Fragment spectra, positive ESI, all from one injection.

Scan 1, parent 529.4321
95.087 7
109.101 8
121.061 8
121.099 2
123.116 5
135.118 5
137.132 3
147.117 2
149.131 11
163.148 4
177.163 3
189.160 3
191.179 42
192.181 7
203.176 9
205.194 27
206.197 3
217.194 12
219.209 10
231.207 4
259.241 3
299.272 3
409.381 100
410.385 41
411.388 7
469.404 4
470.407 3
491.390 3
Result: Small ions: 95.087 C7H11+. Tentative formulas, best first: C28H57N4O5+ 0.08. Elutes at 1109 s.

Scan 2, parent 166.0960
83.061 2
89.059 2
109.142 1
120.099 2
121.076 3
124.087 67 <C6H10N3+>
125.085 8
131.959 1
137.885 1
138.056 2
142.971 2
148.083 4
149.071 3 <C8H9N2O+>
149.099 3
150.068 2
150.086 2
166.098 100 <C8H12N3O+ precursor>
Result: Likely formula C8H11N3O ([M+H]+, ion C8H12N3O+). Elutes at 1113 s.
Chance of each structure for C8H11N3O [M+H]+: 0.08 CC(=O)Nc1ccc(C)c(N)n1 (in silico); 0.04 CC(=O)Nc1cc(C)cc(N)n1 (in silico); 0.03 CC(=O)Nc1nc(N)ccc1C (in silico); 0.85 other

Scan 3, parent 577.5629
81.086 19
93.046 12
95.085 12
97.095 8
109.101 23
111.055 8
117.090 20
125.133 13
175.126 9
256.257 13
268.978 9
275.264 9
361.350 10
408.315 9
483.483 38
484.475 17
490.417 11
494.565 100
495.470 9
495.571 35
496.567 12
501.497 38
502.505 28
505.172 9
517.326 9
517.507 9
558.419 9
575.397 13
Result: Small ions: 125.133 C9H17+. Tentative formulas, best first: C37H73N2O2+ 0.10. Elutes at 1123 s.

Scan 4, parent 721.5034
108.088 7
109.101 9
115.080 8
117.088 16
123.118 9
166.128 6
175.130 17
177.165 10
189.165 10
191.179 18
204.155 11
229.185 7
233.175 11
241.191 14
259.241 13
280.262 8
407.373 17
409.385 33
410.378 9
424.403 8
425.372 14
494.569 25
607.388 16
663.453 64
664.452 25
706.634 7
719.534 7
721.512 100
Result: Small ions: 123.118 C9H15+. Elutes at 1125 s.

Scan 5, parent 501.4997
81.070 9 <C6H9+>
83.088 7
97.101 21 <C7H13+>
109.099 11 <C8H13+>
111.116 14 <C8H15+>
121.100 10 <C9H13+>
123.116 12 <C9H15+>
125.131 14 <C9H17+>
135.115 12 <C10H15+>
137.131 6 <C10H17+>
149.132 8 <C11H17+>
151.145 11
165.161 9
197.188 7 <C13H25O+>
219.212 8 <C16H27+>
249.219 8 <C17H29O+>
251.233 6 <C17H31O+>
263.242 8
265.255 7 <C18H33O+>
273.256 7 <C20H33+>
291.263 6
335.326 6 <C23H43O+>
357.351 14 <C26H45+>
361.355 8
399.390 6
483.489 82 <C35H63+>
484.495 46
501.500 100 <C35H65O+ precursor>
Result: Tentative composition C35H65O+. A better scan would help confirm this. Elutes at 1126 s.
Chance of each structure for C35H64O [M+H]+: 0.16 pentatriaconta-6,9,26,29-tetraen-18-ol, CCCCCC=CCC=CCCCCCCCC(O)CCCCCCCC=CCC=CCCCCC; 0.84 other

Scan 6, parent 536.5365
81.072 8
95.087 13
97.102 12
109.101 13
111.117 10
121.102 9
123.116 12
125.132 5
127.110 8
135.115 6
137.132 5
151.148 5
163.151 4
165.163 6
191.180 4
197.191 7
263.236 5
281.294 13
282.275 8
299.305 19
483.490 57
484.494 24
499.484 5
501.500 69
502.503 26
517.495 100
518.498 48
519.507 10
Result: Losses from the precursor: NH3 to 519.507, H2O + NH3 to 501.500. Small ions: 121.102 C9H13+, 111.117 C8H15+, 97.102 C7H13+, 95.087 C7H11+. Tentative formulas, best first: C35H70NO2+ 0.33. Elutes at 1128 s.

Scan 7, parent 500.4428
95.087 6 <C7H11+>
109.101 7 <C8H13+>
121.100 3
123.117 6 <C9H15+>
135.116 5 <C10H15+>
137.132 4
149.131 11 <C11H17+>
161.129 3
163.148 6 <C12H19+>
177.161 3
191.178 12 <C14H23+>
192.181 3
203.178 9 <C15H23+>
205.194 27 <C15H25+>
206.197 6
217.193 12 <C16H25+>
219.209 10 <C16H27+>
229.193 3
231.210 10 <C17H27+>
245.224 3
289.212 3
299.270 7 <C22H35+>
339.301 7 <C25H39+>
423.396 100 <C31H51+>
424.401 30
425.403 6
483.415 5 <C33H55O2+>
484.419 3
Result: Likely formula C33H54O2 ([M+NH4]+, ion C33H58NO2+). A better scan would help confirm this. Elutes at 1133 s.

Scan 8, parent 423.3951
95.086 17 <C7H11+>
97.101 8 <C7H13+>
107.085 8 <C8H11+>
109.101 26 <C8H13+>
121.103 13 <C9H13+>
123.117 23 <C9H15+>
135.117 21 <C10H15+>
137.130 10
147.116 16 <C11H15+>
149.132 37 <C11H17+>
151.148 7 <C11H19+>
161.132 9 <C12H17+>
163.146 17
175.150 6
177.164 11 <C13H21+>
189.161 8 <C14H21+>
191.176 27
203.178 28 <C15H23+>
205.194 69 <C15H25+>
206.197 11
217.194 34 <C16H25+>
219.209 22 <C16H27+>
231.209 16 <C17H27+>
285.252 8
299.271 23 <C22H35+>
339.301 17 <C25H39+>
340.306 8
423.397 100 <C31H51+ precursor>
Result: Tentative composition C31H51+. A better scan would help confirm this. Elutes at 1134 s.

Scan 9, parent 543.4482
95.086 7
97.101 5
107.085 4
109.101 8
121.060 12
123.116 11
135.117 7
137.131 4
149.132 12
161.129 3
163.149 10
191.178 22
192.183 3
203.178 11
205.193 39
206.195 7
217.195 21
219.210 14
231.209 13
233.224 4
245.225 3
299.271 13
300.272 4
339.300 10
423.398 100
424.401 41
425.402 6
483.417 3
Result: Small ions: 163.149 C12H19+, 95.086 C7H11+. Tentative formulas, best first: C34H59N2O3+ 0.10. Elutes at 1134 s.

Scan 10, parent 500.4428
95.086 6 <C7H11+>
109.101 9 <C8H13+>
121.102 3
123.117 7 <C9H15+>
135.116 5 <C10H15+>
137.131 4 <C10H17+>
147.116 3
149.132 11 <C11H17+>
163.147 7 <C12H19+>
177.163 3
191.178 15 <C14H23+>
193.194 3
203.177 9 <C15H23+>
205.194 34 <C15H25+>
206.197 5
217.194 17 <C16H25+>
219.210 11 <C16H27+>
229.193 4 <C17H25+>
231.210 11 <C17H27+>
233.226 3
245.224 4
289.215 4 <C19H29O2+>
299.270 9 <C22H35+>
339.303 8 <C25H39+>
423.398 100 <C31H51+>
424.401 38
425.404 5
483.418 5 <C33H55O2+>
Result: Likely formula C33H54O2 ([M+NH4]+, ion C33H58NO2+). A better scan would help confirm this. Elutes at 1135 s.

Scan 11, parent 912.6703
305.101 10
309.095 13
311.111 25
351.106 95
352.109 14
390.153 11
407.169 77
408.167 33
425.180 81
426.182 16
439.233 13
464.227 27
465.231 14
481.242 100
482.245 29
537.306 68
538.307 22
593.366 39
594.370 17
649.429 17
650.431 13
723.504 56 <C39H72NaO10+>
724.505 25
725.513 9 <C39H74NaO10+>
750.691 16
835.630 22
836.627 11
912.676 20 <C49H95NNaO12+ precursor>
Result: Tentative composition C49H95NNaO12+. Another ion of the same compound would help confirm this. Elutes at 1136 s.

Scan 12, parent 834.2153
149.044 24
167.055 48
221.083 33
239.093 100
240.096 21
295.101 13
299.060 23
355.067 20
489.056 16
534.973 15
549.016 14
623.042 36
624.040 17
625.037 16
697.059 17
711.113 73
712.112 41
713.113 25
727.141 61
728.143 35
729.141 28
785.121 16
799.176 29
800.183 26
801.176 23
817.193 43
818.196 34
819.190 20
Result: Losses from the precursor: NH3 to 817.193, H2O + NH3 to 799.176. Elutes at 1140 s.

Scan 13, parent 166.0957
76.078 1
108.063 1
124.087 65 <C6H10N3+>
125.077 6
126.066 1
148.085 5 <C8H10N3+>
149.067 3
149.096 2
160.158 1
166.098 100 <C8H12N3O+ precursor>
Result: Likely formula C8H11N3O ([M+H]+, ion C8H12N3O+). A better scan would help confirm this. Elutes at 1141 s.
Chance of each structure for C8H11N3O [M+H]+: 0.07 N-(2,5-dimethylpyrimidin-4-yl)acetamide, CC(=O)Nc1nc(C)ncc1C (in silico); 0.03 CC(=O)Nc1cnc(C)nc1C (in silico); 0.03 CC(=O)Nc1nc(C)cnc1C (in silico); 0.87 other

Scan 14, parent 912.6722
311.110 22
333.094 14
351.106 95
352.110 19
407.170 66
408.171 23
425.179 73
426.182 15
464.226 14
481.243 100
482.248 23
537.306 76
538.308 27
593.368 39
594.369 14
611.380 11 <C31H56NaO10+>
649.432 21
723.503 63 <C39H72NaO10+>
724.508 26
725.511 12
748.677 19
749.681 16
750.696 33
751.702 12
779.569 14
835.627 39
836.631 19
912.674 29 <C49H95NNaO12+ precursor>
Result: Tentative composition C49H95NNaO12+. Another ion of the same compound would help confirm this. Elutes at 1141 s.

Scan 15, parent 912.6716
309.095 11
311.113 25
351.106 95
352.110 17
407.169 73
408.167 21
425.179 76
426.183 16
464.229 15
481.242 100
482.247 24
537.306 82
538.308 25
593.368 40
594.372 15
611.380 11 <C31H56NaO10+>
649.431 23
723.503 66 <C39H72NaO10+>
724.507 27
725.514 11 <C39H74NaO10+>
748.678 21
749.684 13
750.698 38
751.699 16
779.568 14 <C43H80NaO10+>
835.628 44
836.630 23
912.678 23 <C49H95NNaO12+ precursor>
Result: Tentative composition C49H95NNaO12+. Another ion of the same compound would help confirm this. Elutes at 1142 s.

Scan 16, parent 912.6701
309.096 17
311.110 37
333.096 14
351.106 100
352.110 17
369.116 16
407.169 75
408.171 20
425.180 67
426.182 17
464.229 14
481.243 97
482.247 26
537.305 76
538.310 22
553.373 13 <C29H54NaO8+>
593.368 50
649.429 22
723.503 75 <C39H72NaO10+>
724.508 30
748.682 25
749.680 14
750.695 46
751.702 21
779.568 13 <C43H80NaO10+>
835.630 51
836.634 27
912.674 31 <C49H95NNaO12+ precursor>
Result: Tentative composition C49H95NNaO12+. Another ion of the same compound would help confirm this. Elutes at 1143 s.

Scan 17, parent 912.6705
309.096 18
311.111 44
333.095 16
351.106 100
366.151 14
369.117 14
407.168 68
408.170 20
425.180 64
464.230 16
481.243 96
482.245 22
537.304 76
538.308 24
553.373 15 <C29H54NaO8+>
593.368 49
594.372 15
649.429 25
723.504 64 <C39H72NaO10+>
724.504 27
748.679 28
749.686 17
750.695 47
751.698 22
779.564 15 <C43H80NaO10+>
835.625 49
836.633 26
912.679 22 <C49H95NNaO12+ precursor>
Result: Tentative composition C49H95NNaO12+. Another ion of the same compound would help confirm this. Elutes at 1144 s.

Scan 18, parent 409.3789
95.086 14 <C7H11+>
97.102 5 <C7H13+>
107.084 9 <C8H11+>
109.102 14 <C8H13+>
121.101 15 <C9H13+>
123.116 14 <C9H15+>
135.117 13 <C10H15+>
137.134 6
149.132 39 <C11H17+>
150.138 7
161.131 6 <C12H17+>
163.147 14 <C12H19+>
177.167 5
189.161 7 <C14H21+>
191.178 84 <C14H23+>
192.182 13
203.177 27 <C15H23+>
204.179 7
205.195 52 <C15H25+>
206.198 9
217.193 29 <C16H25+>
218.199 5
219.210 15 <C16H27+>
231.208 4 <C17H27+>
243.209 6 <C18H27+>
299.268 5
325.282 5
409.381 100 <C30H49+ precursor>
Result: Tentative composition C30H49+. A better scan would help confirm this. Elutes at 1145 s.

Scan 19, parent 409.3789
81.070 5 <C6H9+>
95.086 10 <C7H11+>
107.084 6 <C8H11+>
109.102 20 <C8H13+>
110.105 3
121.101 9 <C9H13+>
123.116 11 <C9H15+>
133.100 4 <C10H13+>
135.116 13 <C10H15+>
137.131 12 <C10H17+>
149.131 32 <C11H17+>
150.135 3
161.135 3
163.149 13 <C12H19+>
177.162 4 <C13H21+>
189.162 4 <C14H21+>
191.178 66 <C14H23+>
192.182 11
203.179 18 <C15H23+>
204.185 4
205.194 32 <C15H25+>
206.196 4
217.194 19 <C16H25+>
219.209 12 <C16H27+>
231.209 4 <C17H27+>
257.224 4 <C19H29+>
299.270 5 <C22H35+>
409.381 100 <C30H49+ precursor>
Result: Tentative composition C30H49+. A better scan would help confirm this. Elutes at 1148 s.

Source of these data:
Source given for the study: eudicotyledons
MS platform: Maxis II q-TOF
Preparation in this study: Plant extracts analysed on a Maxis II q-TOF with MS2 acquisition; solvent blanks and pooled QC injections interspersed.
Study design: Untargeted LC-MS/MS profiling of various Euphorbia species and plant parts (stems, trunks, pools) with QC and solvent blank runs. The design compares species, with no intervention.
Material: stem
Study: Various plant parts
Keywords: Euphorbia, LC-MS
Accession: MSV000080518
